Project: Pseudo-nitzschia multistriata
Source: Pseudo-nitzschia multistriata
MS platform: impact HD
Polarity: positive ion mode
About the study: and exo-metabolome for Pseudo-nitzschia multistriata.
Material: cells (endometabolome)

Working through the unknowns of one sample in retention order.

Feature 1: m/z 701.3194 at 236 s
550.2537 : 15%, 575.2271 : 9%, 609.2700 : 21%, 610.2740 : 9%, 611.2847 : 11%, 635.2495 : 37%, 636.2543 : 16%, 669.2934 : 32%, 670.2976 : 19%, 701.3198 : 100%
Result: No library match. No formula scored well. Losses from the precursor: CH4O to 669.2934.

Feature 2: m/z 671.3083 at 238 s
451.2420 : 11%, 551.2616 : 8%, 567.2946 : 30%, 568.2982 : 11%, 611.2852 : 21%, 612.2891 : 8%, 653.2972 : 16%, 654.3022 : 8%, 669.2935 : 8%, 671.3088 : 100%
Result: Best ion formula, uncertain: C37H43N4O8+. Another ion of the same compound would help confirm this.

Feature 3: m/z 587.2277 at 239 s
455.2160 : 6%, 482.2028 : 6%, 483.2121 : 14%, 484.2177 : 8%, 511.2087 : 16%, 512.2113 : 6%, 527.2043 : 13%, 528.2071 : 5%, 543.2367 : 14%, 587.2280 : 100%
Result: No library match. Candidate ion formulas, none certain: C26H39N2O11S+ (87% of fragment height). Losses from the precursor: CO2 to 543.2367, C2H4O2 to 527.2043.

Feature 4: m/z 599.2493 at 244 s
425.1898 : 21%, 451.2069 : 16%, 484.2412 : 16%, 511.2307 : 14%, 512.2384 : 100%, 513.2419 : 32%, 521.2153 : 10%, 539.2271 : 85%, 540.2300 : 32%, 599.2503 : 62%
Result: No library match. Candidate ion formulas, none certain: C31H34F3N4O5+ (90% of fragment height). Losses from the precursor: C2H4O2 to 539.2271.

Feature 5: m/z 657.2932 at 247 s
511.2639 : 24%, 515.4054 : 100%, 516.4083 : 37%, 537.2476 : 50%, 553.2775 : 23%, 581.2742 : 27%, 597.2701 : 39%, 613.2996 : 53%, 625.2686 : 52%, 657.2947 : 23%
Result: Best ion formula, uncertain: C36H41N4O8+. Another ion of the same compound would help confirm this.

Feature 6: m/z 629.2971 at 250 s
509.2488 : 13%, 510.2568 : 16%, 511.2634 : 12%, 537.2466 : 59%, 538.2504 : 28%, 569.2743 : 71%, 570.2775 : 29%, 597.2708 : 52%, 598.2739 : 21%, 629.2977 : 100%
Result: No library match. No formula scored well. Losses from the precursor: CH4O to 597.2708, C2H4O2 to 569.2743.

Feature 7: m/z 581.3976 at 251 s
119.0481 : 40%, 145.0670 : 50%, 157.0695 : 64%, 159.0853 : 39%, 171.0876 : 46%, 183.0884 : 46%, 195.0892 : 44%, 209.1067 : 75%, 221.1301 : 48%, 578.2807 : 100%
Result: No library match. No formula scored well. By mass alone: 171.0876 C6H11N4O2+.

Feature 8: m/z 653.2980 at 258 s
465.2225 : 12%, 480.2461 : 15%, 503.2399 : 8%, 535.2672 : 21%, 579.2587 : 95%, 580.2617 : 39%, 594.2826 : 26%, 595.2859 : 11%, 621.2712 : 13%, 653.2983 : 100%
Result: Ion C37H41N4O7+, likely [M+H]+ of C37H40N4O7; structure open.
Ranked candidates for C37H40N4O7 [M+H]+: C=Cc1c2[nH]c(c1C)C=C1N=C(C(=C(O)C(=O)OC)C3=NC(=CC4=NC(=C2)C(C)=C4CC)C(C)=C3C(=O)OC)C(CCC(=O)OC)C1C: 0.13; other: 0.87

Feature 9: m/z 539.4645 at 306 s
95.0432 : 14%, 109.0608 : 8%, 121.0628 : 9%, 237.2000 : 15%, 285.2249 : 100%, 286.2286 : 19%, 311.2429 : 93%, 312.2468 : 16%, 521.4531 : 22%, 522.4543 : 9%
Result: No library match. No formula scored well. Losses from the precursor: H2O to 521.4531.

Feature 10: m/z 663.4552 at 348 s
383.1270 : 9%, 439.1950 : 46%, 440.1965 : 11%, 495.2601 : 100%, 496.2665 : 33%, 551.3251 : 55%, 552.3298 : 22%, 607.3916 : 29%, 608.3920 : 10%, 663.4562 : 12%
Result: Best ion formula, uncertain: C42H64O4P+. The call may need more than this one scan. Some main peaks are unassigned, so the spectrum may be mixed.

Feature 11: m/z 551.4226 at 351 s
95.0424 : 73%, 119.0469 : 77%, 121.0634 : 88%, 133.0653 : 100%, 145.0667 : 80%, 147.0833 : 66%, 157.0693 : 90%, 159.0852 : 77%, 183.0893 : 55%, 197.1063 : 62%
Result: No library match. No formula scored well.

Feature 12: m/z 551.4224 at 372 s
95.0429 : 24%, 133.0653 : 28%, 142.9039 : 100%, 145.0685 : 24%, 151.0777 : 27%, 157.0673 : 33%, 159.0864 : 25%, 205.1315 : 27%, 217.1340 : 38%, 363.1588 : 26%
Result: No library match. No formula scored well.

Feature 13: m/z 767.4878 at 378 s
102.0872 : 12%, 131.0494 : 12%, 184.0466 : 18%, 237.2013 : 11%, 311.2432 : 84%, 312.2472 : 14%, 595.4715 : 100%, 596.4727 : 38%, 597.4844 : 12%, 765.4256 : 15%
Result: Best ion formula, uncertain: C42H72O10P+.

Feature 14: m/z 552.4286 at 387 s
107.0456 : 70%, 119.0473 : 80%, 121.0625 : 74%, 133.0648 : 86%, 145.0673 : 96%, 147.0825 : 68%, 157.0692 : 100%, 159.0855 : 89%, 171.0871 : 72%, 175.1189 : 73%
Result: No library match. No formula scored well. By mass alone: 171.0871 C6H11N4O2+.

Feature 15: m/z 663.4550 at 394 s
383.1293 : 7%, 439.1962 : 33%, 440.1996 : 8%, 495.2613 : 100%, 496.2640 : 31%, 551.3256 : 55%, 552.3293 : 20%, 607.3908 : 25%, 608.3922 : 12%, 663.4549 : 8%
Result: Best ion formula, uncertain: C42H64O4P+. The call may need more than this one scan.

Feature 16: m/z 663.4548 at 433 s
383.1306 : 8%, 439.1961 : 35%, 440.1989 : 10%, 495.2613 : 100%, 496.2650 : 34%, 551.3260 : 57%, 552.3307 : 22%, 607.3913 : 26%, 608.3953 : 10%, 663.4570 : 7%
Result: Best ion formula, uncertain: C42H64O4P+. The call may need more than this one scan.

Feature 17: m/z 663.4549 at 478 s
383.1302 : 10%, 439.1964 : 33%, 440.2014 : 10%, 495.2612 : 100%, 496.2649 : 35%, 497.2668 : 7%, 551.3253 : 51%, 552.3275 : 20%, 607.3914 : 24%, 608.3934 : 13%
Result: Best ion formula, uncertain: C42H64O4P+. The call may need more than this one scan.

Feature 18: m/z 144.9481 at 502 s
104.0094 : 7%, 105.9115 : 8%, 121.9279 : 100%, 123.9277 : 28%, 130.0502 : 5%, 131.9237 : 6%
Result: Likely inorganic or metal-containing ion.

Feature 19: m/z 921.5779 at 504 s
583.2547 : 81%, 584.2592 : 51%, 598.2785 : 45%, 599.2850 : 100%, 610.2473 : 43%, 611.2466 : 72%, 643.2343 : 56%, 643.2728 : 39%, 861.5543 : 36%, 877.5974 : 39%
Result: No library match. No formula scored well. Losses from the precursor: C2H4O2 to 861.5543.

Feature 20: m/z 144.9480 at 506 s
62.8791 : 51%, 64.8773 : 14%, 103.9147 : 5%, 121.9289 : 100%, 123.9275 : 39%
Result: Likely inorganic or metal-containing ion.

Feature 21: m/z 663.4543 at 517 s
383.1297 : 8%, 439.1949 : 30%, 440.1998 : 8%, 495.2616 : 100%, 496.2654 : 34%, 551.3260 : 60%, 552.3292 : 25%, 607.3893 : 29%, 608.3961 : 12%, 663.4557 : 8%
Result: Best ion formula, uncertain: C42H64O4P+. The call may need more than this one scan.

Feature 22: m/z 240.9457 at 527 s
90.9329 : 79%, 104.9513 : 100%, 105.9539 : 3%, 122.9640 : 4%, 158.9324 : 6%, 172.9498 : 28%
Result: Likely inorganic or metal-containing ion.

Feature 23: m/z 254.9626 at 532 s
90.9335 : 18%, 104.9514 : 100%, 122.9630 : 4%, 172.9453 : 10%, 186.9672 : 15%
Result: Likely inorganic or metal-containing ion.

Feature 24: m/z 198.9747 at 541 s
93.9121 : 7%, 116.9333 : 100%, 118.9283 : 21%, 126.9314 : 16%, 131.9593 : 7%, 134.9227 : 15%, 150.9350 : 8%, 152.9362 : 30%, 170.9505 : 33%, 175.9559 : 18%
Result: Likely inorganic or metal-containing ion.

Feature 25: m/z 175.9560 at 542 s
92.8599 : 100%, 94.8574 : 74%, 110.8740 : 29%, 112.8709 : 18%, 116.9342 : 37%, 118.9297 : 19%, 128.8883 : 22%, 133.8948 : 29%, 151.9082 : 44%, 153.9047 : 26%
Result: Likely inorganic or metal-containing ion.

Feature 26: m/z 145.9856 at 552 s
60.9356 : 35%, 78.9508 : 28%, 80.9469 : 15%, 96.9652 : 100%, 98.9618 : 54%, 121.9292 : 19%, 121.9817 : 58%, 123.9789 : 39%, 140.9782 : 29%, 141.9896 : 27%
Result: Likely inorganic or metal-containing ion.

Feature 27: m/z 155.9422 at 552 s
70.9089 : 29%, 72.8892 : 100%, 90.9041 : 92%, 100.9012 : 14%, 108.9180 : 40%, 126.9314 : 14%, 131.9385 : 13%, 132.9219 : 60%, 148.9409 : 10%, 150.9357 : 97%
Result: Likely inorganic or metal-containing ion.

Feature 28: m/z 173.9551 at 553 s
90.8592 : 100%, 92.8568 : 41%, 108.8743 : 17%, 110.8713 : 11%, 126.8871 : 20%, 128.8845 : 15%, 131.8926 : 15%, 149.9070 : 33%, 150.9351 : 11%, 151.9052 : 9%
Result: Likely inorganic or metal-containing ion.

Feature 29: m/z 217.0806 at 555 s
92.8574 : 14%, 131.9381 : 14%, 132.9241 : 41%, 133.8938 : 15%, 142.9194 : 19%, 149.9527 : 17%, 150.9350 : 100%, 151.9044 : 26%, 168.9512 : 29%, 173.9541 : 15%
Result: Likely inorganic or metal-containing ion.
